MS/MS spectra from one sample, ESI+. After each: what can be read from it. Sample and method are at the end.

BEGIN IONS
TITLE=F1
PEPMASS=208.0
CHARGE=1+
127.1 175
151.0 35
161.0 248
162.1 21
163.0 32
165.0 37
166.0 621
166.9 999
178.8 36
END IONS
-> Reads as inorganic or metal-containing ion. A better scan would help confirm this. Estimated probability 0.78. Retention time: 18.9 min.

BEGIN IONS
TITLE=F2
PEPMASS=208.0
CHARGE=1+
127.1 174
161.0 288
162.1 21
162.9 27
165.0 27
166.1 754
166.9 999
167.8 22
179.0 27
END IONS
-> Reads as inorganic or metal-containing ion. A better scan would help confirm this. Estimated probability 0.77. Retention time: 18.7 min.

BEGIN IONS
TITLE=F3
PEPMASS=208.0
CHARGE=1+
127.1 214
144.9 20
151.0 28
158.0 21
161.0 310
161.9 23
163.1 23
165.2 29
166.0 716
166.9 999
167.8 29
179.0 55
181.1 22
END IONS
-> Reads as inorganic or metal-containing ion. A better scan would help confirm this. Estimated probability 0.78. Retention time: 18.7 min.

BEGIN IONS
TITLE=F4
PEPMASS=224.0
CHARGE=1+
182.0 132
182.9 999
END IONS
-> Reads as inorganic or metal-containing ion. Estimated probability 0.65. Retention time: 18.7 min.

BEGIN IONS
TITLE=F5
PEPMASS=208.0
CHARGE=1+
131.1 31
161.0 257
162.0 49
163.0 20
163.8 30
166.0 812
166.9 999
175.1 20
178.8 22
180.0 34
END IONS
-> Reads as inorganic or metal-containing ion. A better scan would help confirm this. Estimated probability 0.77. Retention time: 18.7 min.

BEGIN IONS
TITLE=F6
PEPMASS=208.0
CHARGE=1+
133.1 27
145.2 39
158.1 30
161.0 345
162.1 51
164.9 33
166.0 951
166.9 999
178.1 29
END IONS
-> Reads as inorganic or metal-containing ion. A better scan would help confirm this. Estimated probability 0.78. Retention time: 18.7 min.

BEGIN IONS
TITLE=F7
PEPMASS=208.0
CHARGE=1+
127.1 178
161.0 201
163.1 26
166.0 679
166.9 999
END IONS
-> Reads as inorganic or metal-containing ion. A better scan would help confirm this. Estimated probability 0.75. Retention time: 19.0 min.

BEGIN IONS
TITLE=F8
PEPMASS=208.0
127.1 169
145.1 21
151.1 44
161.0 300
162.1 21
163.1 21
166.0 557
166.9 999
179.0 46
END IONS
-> Reads as inorganic or metal-containing ion. A better scan would help confirm this. Estimated probability 0.76. Retention time: 18.8 min.

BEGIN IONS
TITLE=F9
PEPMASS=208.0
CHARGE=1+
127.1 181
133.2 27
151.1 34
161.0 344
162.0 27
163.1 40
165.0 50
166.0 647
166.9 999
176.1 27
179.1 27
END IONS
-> Reads as inorganic or metal-containing ion. A better scan would help confirm this. Estimated probability 0.68. Retention time: 18.8 min.

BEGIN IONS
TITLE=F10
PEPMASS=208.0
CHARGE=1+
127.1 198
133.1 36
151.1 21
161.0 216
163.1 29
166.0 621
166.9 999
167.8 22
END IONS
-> Reads as inorganic or metal-containing ion. A better scan would help confirm this. Estimated probability 0.76. Retention time: 19.0 min.

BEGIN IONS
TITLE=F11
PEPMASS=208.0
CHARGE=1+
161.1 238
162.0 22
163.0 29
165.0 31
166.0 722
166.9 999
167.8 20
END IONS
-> Reads as inorganic or metal-containing ion. A better scan would help confirm this. Estimated probability 0.67. Retention time: 18.8 min.

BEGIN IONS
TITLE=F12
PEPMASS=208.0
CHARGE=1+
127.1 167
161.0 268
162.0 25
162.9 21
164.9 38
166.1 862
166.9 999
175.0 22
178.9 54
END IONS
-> Reads as inorganic or metal-containing ion. A better scan would help confirm this. Estimated probability 0.75. Retention time: 18.6 min.

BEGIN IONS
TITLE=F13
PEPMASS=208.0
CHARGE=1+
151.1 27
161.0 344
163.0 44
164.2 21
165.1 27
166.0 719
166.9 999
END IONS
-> Reads as inorganic or metal-containing ion. A better scan would help confirm this. Estimated probability 0.77. Retention time: 18.7 min.

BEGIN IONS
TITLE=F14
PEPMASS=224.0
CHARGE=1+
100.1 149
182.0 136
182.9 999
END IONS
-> Reads as inorganic or metal-containing ion. A better scan would help confirm this. Estimated probability 0.77. Retention time: 18.7 min.

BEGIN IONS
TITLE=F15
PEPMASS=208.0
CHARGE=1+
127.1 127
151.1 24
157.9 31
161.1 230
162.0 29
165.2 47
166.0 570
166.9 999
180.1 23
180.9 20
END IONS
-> Reads as inorganic or metal-containing ion. A better scan would help confirm this. Estimated probability 0.73. Retention time: 18.9 min.

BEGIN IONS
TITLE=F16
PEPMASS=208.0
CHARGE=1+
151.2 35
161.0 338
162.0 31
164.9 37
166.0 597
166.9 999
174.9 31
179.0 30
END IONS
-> Reads as inorganic or metal-containing ion. A better scan would help confirm this. Estimated probability 0.77. Retention time: 19.0 min.

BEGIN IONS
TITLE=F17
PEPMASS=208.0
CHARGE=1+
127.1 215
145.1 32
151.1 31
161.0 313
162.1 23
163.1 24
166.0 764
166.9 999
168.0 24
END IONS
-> Reads as inorganic or metal-containing ion. A better scan would help confirm this. Estimated probability 0.78. Retention time: 19.0 min.

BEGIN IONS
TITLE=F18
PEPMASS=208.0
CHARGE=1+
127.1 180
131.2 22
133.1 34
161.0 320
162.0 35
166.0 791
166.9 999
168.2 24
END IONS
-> Reads as inorganic or metal-containing ion. Estimated probability 0.80. Retention time: 18.9 min.

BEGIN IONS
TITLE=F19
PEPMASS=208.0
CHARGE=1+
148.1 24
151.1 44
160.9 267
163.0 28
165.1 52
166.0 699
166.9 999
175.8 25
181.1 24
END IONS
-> Reads as inorganic or metal-containing ion. A better scan would help confirm this. Estimated probability 0.78. Retention time: 18.8 min.

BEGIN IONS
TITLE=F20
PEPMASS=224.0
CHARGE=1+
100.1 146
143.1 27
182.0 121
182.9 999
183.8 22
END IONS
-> Reads as inorganic or metal-containing ion. A better scan would help confirm this. Estimated probability 0.78. Retention time: 18.7 min.

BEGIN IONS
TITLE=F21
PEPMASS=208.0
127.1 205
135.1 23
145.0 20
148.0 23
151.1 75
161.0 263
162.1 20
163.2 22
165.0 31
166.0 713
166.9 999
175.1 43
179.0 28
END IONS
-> Reads as inorganic or metal-containing ion. A better scan would help confirm this. Estimated probability 0.78. Retention time: 18.9 min.

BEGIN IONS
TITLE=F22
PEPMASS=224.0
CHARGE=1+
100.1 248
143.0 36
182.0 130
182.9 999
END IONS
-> Reads as inorganic or metal-containing ion. A better scan would help confirm this. Estimated probability 0.78. Retention time: 18.7 min.

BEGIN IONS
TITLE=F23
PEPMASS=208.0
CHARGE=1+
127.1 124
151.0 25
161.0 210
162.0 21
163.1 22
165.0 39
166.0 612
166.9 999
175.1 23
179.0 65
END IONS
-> Reads as inorganic or metal-containing ion. A better scan would help confirm this. Estimated probability 0.77. Retention time: 18.9 min.

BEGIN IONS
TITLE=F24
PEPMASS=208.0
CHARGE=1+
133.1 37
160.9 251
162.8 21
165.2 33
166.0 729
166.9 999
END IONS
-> Reads as inorganic or metal-containing ion. A better scan would help confirm this. Estimated probability 0.78. Retention time: 18.8 min.

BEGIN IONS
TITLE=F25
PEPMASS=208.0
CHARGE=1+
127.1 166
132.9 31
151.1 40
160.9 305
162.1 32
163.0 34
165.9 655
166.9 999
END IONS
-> Reads as inorganic or metal-containing ion. Estimated probability 0.65. Retention time: 19.0 min.

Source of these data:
Source: Thalassiosira pseudonana
MS platform: Thermo Scientific LTQ FT Ultra
Study design: The study characterizes dissolved organic matter produced by the diatom Thalassiosira pseudonana using untargeted metabolomics. It profiles both intracellular (endo) and extracellular (exo) metabolites.
Sample: method: reverse phase LC, LTQ FT Ultra, ESI positive; extract: 90:10 water:acetonitrile
Project: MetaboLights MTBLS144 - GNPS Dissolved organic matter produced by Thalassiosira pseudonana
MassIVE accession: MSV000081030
